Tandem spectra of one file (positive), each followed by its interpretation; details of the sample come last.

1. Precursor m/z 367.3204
(145.0988 17)
(147.1162 15) "C11H15+"
(149.0947 6)
(149.1317 21)
(151.1117 8) "C10H15O+"
(151.1483 8) "C11H19+"
(153.1268 66) "C10H17O+"
(155.1426 11) "C10H19O+"
(159.1154 13)
(163.1103 10)
(163.1499 10)
(165.1640 7) "C12H21+"
(167.1083 7)
(167.1421 34) "C11H19O+"
(169.1212 6) "C10H17O2+ (loss of C13H26O)"
(169.1573 19)
(173.1347 7)
(177.1622 7)
(179.1794 7) "C13H23+ (loss of C10H20O3)"
(181.1229 7) "C11H17O2+ (loss of C12H26O)"
(181.1581 14) "C12H21O+ (loss of C11H22O2)"
(183.1376 100) "C11H19O2+ (loss of C12H24O)"
(184.1416 10)
(187.1483 8) "C14H19+ (loss of C9H24O3)"
(191.1416 7)
(195.1359 6)
(223.1680 8) "C14H23O2+ (loss of C9H20O)"
(233.2269 7) "C17H29+ (loss of C6H14O3)"
(261.2578 6) "C19H33+ (loss of C4H10O3)"
(265.2527 18) "C18H33O+ (loss of C5H10O2)"
(275.2353 9)
(279.2663 30)
(289.2514 9) "C20H33O+ (loss of C3H10O2)"
(293.2488 34)
(307.2634 29) "C20H35O2+ (loss of C3H8O)"
(308.2706 9)
Call: Tentative composition C23H43O3+. Elutes at 332 s.

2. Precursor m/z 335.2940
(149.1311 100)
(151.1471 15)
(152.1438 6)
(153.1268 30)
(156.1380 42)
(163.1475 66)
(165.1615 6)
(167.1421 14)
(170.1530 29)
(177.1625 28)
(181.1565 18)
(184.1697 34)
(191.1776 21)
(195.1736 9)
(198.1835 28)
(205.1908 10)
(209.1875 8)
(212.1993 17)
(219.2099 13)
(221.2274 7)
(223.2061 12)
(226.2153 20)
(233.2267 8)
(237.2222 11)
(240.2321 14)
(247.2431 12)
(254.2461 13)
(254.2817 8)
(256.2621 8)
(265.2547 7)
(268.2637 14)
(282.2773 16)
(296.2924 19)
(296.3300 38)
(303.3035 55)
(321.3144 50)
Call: Tentative composition C22H39O2+. Elutes at 334 s.

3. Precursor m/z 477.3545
(149.1329 2)
(151.1080 3)
(153.1260 4)
(157.1211 2) "C9H17O2+"
(161.1287 2)
(163.1475 3) "C12H19+"
(169.1199 2) "C8H18NaO2+"
(182.1550 2)
(183.1358 3) "C9H20NaO2+"
(184.1689 12)
(197.0775 2) "C8H14NaO4+"
(201.1980 4)
(209.1137 25) "C10H18NaO3+"
(210.1144 3)
(223.1303 26) "C11H20NaO3+"
(224.1361 2)
(235.1706 3)
(237.1136 2)
(253.1372 2)
(267.1566 5) "C13H24NaO4+"
(277.2518 3) "C19H33O+"
(281.1718 9) "C14H26NaO4+ (loss of C13H24O)"
(282.2792 2)
(350.3403 7)
(351.3375 2)
(367.3674 2)
(401.3072 2)
(421.3729 2)
(435.3053 4) "C24H44NaO5+ (loss of C3H6)"
(437.2887 13)
(438.2905 4)
(438.3262 2)
(474.3588 4)
(475.3350 9)
(475.3756 5)
(477.3539 100) "precursor"
Call: Tentative composition C27H50NaO5+. Another ion of the same compound would help confirm this. Elutes at 334 s.

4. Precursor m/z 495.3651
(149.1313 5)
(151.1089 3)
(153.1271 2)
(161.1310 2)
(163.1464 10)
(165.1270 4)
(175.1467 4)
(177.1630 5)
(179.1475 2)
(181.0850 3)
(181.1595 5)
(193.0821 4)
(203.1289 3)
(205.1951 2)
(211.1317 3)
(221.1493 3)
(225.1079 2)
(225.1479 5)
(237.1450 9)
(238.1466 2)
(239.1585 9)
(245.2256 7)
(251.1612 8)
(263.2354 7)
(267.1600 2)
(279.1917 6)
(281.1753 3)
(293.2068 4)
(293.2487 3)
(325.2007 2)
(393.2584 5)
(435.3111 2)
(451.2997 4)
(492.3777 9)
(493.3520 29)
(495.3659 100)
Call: By mass alone: 165.1270 C11H17O+, 153.1271 C10H17O+. Elutes at 337 s.

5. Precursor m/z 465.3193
(151.1125 2)
(155.0309 2)
(159.0917 4)
(161.1318 3)
(163.1441 2)
(205.1922 2)
(209.1154 4)
(225.1438 3)
(235.1327 3)
(251.1270 2)
(251.1617 30) "C13H24NaO3+"
(252.1659 7)
(253.1768 2)
(265.1772 100) "C14H26NaO3+"
(266.1813 15)
(267.1815 5)
(277.1404 2)
(279.1195 2)
(279.1958 15) "C17H27O3+ (loss of C8H19NaO3)"
(280.1952 2)
(289.2249 2)
(293.1427 2)
(293.2454 3)
(333.1635 3)
(361.3077 16) "C22H42NaO2+ (loss of C3H4O4)"
(362.3153 4)
(386.3396 6)
(421.3482 2)
(423.2712 2)
(462.3768 2)
(463.2342 4)
(463.2662 3)
(463.3412 18)
Call: C25H46NaO6+; most likely C25H46O6 as [M+Na]+. No structure assigned. This scan alone may not settle the call. Elutes at 347 s.

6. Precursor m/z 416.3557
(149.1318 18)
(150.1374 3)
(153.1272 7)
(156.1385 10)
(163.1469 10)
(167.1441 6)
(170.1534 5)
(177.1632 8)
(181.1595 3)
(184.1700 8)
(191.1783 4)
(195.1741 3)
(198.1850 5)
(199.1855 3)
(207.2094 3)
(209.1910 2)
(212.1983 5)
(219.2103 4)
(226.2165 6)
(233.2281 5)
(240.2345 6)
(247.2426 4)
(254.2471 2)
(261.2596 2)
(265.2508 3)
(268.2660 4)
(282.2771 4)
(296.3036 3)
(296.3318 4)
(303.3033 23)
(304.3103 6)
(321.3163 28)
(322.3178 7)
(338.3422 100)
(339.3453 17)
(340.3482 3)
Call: By mass alone: 156.1385 C9H18NO+, 153.1272 C10H17O+. Elutes at 348 s.

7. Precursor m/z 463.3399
(147.1184 3)
(153.1306 1)
(155.1052 1)
(159.0927 3)
(164.1059 1)
(195.0996 3)
(209.1149 4)
(237.1379 1)
(251.1617 100) "C13H24NaO3+"
(252.1654 15)
(253.1751 1)
(265.1783 11) "C16H25O3+ (loss of C10H23NaO2)"
(266.1858 2)
(299.0637 1)
(309.2750 2)
(323.2897 1)
(376.3239 2)
(386.3428 7)
(387.3491 2)
(393.3546 1)
(421.2881 2)
(421.3544 2)
(460.3712 8)
(461.3257 1)
(461.3817 9)
(463.3432 22) "precursor"
Call: C26H48NaO5+; most likely C26H48O5 as [M+Na]+. No structure assigned. Another ion of the same compound would help confirm this. Elutes at 350 s.

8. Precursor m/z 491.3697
(147.1149 5)
(149.1306 7)
(151.1447 3)
(153.1264 2) "C10H17O+"
(155.0316 7) "C5H8NaO4+"
(155.1077 1)
(161.1320 5) "C12H17+"
(163.1454 4)
(175.1466 3)
(177.1649 8)
(179.1461 2)
(189.1637 4) "C14H21+"
(195.1037 1)
(195.1735 5) "C13H23O+"
(213.1840 1) "C13H25O2+"
(237.1454 2) "C12H22NaO3+"
(245.2265 6) "C18H29+"
(249.1452 2) "C13H22NaO3+"
(251.1648 2) "C15H23O3+"
(253.1393 6)
(263.1582 1)
(263.2366 10) "C18H31O+"
(264.2382 2)
(267.1548 2)
(335.2232 2)
(341.2435 2)
(349.1947 2)
(359.2957 2)
(361.3075 4) "C22H42NaO2+ (loss of C6H10O3)"
(449.3223 5) "C25H46NaO5+ (loss of C3H6)"
(450.3282 2)
(451.3043 8)
(451.3414 4)
(488.3641 3)
(489.3503 10)
(491.3712 100) "precursor"
Call: Tentative composition C28H52NaO5+. Another ion of the same compound would help confirm this. Elutes at 353 s.

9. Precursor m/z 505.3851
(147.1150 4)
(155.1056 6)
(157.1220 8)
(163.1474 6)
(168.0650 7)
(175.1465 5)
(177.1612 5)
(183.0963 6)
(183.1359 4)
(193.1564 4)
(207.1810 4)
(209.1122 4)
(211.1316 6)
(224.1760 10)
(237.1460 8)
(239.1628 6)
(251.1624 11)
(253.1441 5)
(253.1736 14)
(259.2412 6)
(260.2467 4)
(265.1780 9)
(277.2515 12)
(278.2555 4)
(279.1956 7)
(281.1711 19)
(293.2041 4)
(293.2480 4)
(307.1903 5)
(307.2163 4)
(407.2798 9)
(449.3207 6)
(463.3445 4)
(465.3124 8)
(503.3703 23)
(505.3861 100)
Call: Losses from the precursor: C4H8 to 449.3207. By mass alone: 163.1474 C12H19+, 157.1220 C9H17O2+. Elutes at 354 s.

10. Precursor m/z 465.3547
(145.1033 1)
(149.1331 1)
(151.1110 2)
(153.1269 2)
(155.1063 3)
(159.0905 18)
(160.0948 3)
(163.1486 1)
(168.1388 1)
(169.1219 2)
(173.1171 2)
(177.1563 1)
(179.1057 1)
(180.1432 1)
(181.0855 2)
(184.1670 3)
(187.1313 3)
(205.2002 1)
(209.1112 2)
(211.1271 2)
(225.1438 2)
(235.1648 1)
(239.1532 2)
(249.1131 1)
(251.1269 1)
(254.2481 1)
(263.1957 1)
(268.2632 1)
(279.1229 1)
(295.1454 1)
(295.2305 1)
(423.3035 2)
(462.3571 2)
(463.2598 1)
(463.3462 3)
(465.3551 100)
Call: By mass alone: 173.1171 C9H17O3+, 169.1219 C10H17O2+, 163.1486 C12H19+, 155.1063 C9H15O2+. Elutes at 357 s.

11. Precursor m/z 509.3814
(153.1264 1) "C10H17O+"
(155.1061 1) "C9H15O2+"
(183.1372 1) "C11H19O2+"
(195.1000 1)
(195.1742 1) "C13H23O+"
(197.1160 1) "C11H17O3+"
(208.1434 3)
(211.1312 2)
(222.1582 1)
(225.1453 3) "C11H22NaO3+"
(226.1506 1)
(237.1462 9) "C12H22NaO3+"
(238.1488 1)
(239.1611 5) "C12H24NaO3+"
(240.1667 1)
(251.1617 4) "C13H24NaO3+"
(252.1641 1)
(253.1768 14) "C13H26NaO3+"
(254.1796 3)
(256.2611 1)
(265.1767 2) "C14H26NaO3+"
(279.1929 9) "C15H28NaO3+"
(280.1969 2)
(281.1364 1) "C13H22NaO5+"
(293.2076 4) "C16H30NaO3+"
(293.2466 1) "C19H33O2+"
(307.2231 1) "C17H32NaO3+"
(323.1811 1) "C16H28NaO5+ (loss of C12H26O)"
(337.2021 1)
(407.2753 4) "C22H40NaO5+ (loss of C6H14O)"
(408.2802 1)
(449.3247 2) "C25H46NaO5+ (loss of C3H8O)"
(467.3304 1)
(506.3883 2)
(507.3689 4)
(509.3817 100) "precursor"
Call: Tentative composition C28H54NaO6+. Elutes at 361 s.

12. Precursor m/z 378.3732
(149.1337 11)
(153.1256 5)
(154.1303 4)
(156.1373 43) "C9H18NO+"
(158.1571 3)
(163.1454 4)
(170.1533 45) "C10H20NO+"
(181.1582 3) "C12H21O+ (loss of C13H27N)"
(182.1556 3)
(184.1688 29) "C11H22NO+ (loss of C14H26)"
(185.1817 4)
(191.1781 3) "C14H23+ (loss of C11H25NO)"
(193.0830 4)
(198.1855 23) "C12H24NO+ (loss of C13H24)"
(199.1902 3)
(209.0803 5)
(209.1905 3) "C14H25O+ (loss of C11H23N)"
(212.2020 15)
(226.2177 12)
(235.1334 3)
(240.2311 16) "C15H30NO+ (loss of C10H18)"
(254.2479 20) "C16H32NO+ (loss of C9H16)"
(261.2581 6) "C19H33+ (loss of C6H15NO)"
(268.2640 14) "C17H34NO+ (loss of C8H14)"
(275.2767 4)
(277.1741 4)
(279.2694 8)
(282.2794 13) "C18H36NO+ (loss of C7H12)"
(296.2942 21) "C19H38NO+ (loss of C6H10)"
(297.2867 4)
(310.3135 15)
(311.3156 4)
(324.3269 9) "C21H42NO+ (loss of C4H6)"
(338.3431 8)
(376.3529 8)
(378.3743 100) "precursor"
Call: Tentatively N-heptyloctadeca-9,12-dienamide, CCCCCC=CCC=CCCCCCCCC(=O)NCCCCCCC or a related isomer (C25H47NO, [M+H]+). Likely class: Fatty Acyls. Elutes at 362 s.
Possible structures for C25H47NO [M+H]+ (probability): N-heptyloctadeca-9,12-dienamide, CCCCCC=CCC=CCCCCCCCC(=O)NCCCCCCC: 23%; amylamine-C20:2, CCCCCC=CCC=CCCCCCCCCCC(=O)NCCCCC: 11%; other: 66%

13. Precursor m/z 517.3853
(147.1161 1)
(151.1477 1)
(155.1053 2)
(165.1267 2) "C11H17O+"
(169.1233 1)
(171.1374 1)
(175.1471 1)
(181.0826 1)
(181.1215 1)
(183.1346 2) "C9H20NaO2+"
(187.1326 1)
(189.1137 1)
(195.0986 41) "C9H16NaO3+"
(195.1763 1)
(196.1040 5)
(197.1117 2)
(201.1477 1)
(209.0775 1)
(209.1162 3) "C12H17O3+"
(221.1128 2)
(223.1288 2)
(253.1401 4) "C12H22NaO4+"
(259.2407 1)
(277.2561 2)
(278.2239 4) "C18H30O2+•"
(293.2466 3) "C19H33O2+"
(321.2438 4)
(345.2773 6)
(346.2782 2)
(390.3432 1)
(475.3393 3) "C27H48NaO5+ (loss of C3H6)"
(476.3454 2)
(477.3462 2)
(515.3707 2)
(515.4128 3)
(517.3863 100) "precursor"
Call: Tentative composition C30H54NaO5+. Another ion of the same compound would help confirm this. Elutes at 363 s.

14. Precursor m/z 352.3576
(149.1323 11)
(150.1354 1)
(153.1282 3)
(156.1374 8) "C9H18NO+ (loss of C14H28)"
(157.1407 1)
(158.1548 1)
(163.1483 5) "C12H19+ (loss of C11H27NO)"
(165.1603 1)
(167.1421 2) "C11H19O+ (loss of C12H27N)"
(170.1532 8) "C10H20NO+ (loss of C13H26)"
(177.1615 3)
(181.1592 2) "C12H21O+ (loss of C11H25N)"
(184.1694 6) "C11H22NO+ (loss of C12H24)"
(191.1796 1) "C14H23+ (loss of C9H23NO)"
(198.1849 5) "C12H24NO+ (loss of C11H22)"
(212.2001 4) "C13H26NO+ (loss of C10H20)"
(219.2100 1)
(226.2179 3)
(233.2252 1)
(240.2310 3) "C15H30NO+ (loss of C8H16)"
(254.2493 3)
(268.2639 3) "C17H34NO+ (loss of C6H12)"
(279.2687 1) "C19H35O+ (loss of C4H11N)"
(282.2795 2) "C18H36NO+ (loss of C5H10)"
(284.2940 12) "C18H38NO+ (loss of C5H8)"
(285.2954 1)
(296.2969 2)
(310.3112 2) "C20H40NO+ (loss of C3H6)"
(310.3475 4) "C21H44N+ (loss of C2H2O)"
(317.3199 6) "C23H41+ (loss of H2O + NH3)"
(318.3268 1)
(334.3451 1) "C23H44N+ (loss of H2O)"
(335.3330 8)
(336.3376 2)
(350.3423 1)
(352.3578 100) "precursor"
Call: Probably FA 23:1 amide, C23H45NO, as [M+H]+. Elutes at 367 s.

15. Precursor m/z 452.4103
(147.1175 3)
(149.1312 6)
(155.1048 2)
(156.1377 100) "C9H18NO+"
(157.1430 10)
(163.1475 4)
(165.1292 2)
(165.1628 2)
(167.1401 3)
(170.1560 2)
(172.1330 21) "C9H18NO2+"
(173.1197 2)
(173.1363 2)
(174.1483 44) "C9H20NO2+"
(175.1516 8)
(177.1656 3)
(181.1559 2)
(189.1553 2)
(195.0981 2)
(195.1721 2)
(209.0808 3)
(212.2010 2)
(221.1150 2)
(254.2478 4)
(261.2598 3)
(268.2628 3)
(277.2557 2)
(279.2681 7) "C19H35O+ (loss of C9H19NO2)"
(286.2748 3)
(323.1471 2)
(324.3247 9) "C21H42NO+ (loss of C7H12O2)"
(355.3705 2)
(399.3619 2)
(417.3713 7) "C28H49O2+ (loss of H2O + NH3)"
(435.3863 5)
(450.3961 2)
Call: Tentative composition C28H54NO3+. Elutes at 367 s.

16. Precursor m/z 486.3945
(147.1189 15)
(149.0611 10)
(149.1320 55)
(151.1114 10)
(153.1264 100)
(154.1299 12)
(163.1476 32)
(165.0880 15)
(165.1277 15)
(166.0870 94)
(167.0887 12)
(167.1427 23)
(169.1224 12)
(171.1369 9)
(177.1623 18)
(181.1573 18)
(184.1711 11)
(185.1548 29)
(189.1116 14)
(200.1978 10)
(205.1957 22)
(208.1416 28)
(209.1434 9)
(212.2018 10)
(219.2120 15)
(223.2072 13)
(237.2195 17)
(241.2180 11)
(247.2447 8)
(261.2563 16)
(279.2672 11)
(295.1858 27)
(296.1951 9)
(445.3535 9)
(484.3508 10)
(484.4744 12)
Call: Tentative composition C31H52NO3+. Elutes at 368 s.

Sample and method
Instrument: maXis
Study design: Synthetic mixtures of acyl esters were made by esterification with fatty acids of different chain lengths and analysed by LC-MS/MS to create reference MS/MS spectra. These spectra support reverse metabolomics searches of public data. No biological comparison is designed.
Preparation in this study: Chemically synthesized acyl ester mixtures; LC-MS/MS on Bruker maXis HD Q-ToF, Kinetex polar C18 column, water/acetonitrile with 0.1% formic acid gradient, positive mode.
Method: LC-MS/MS, maXis Q-ToF, positive mode
Run type: standard
Material: synthetic acyl ester mixture with fatty acid C19:1
Study: Synthetic mixtures of acyl esters
Keywords: acyl esters, lipid
